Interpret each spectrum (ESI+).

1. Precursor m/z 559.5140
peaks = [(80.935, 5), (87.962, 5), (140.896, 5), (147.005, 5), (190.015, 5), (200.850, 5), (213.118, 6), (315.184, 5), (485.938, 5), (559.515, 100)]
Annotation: Tentative composition C34H68N2NaO2+. This ion alone may not settle the call. RT 12.2 min.

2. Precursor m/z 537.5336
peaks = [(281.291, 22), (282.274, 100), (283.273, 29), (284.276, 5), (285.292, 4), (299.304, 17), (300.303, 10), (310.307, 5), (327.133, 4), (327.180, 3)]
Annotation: Tentative composition C34H69N2O2+. Some main peaks are unassigned, so the spectrum may be mixed. RT 12.2 min.

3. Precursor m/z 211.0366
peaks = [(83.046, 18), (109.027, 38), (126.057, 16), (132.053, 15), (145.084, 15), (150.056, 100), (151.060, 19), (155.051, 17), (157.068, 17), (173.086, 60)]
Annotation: No formula scored well. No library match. RT 12.6 min.

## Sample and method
Source: Porites
Acquired on: maXis
Study design: Coral (Porites) samples were collected to allow 3D visualization of the coral metabolome.
Run details: material: coral tissue
Study: 3D Coral Metabolomics
MassIVE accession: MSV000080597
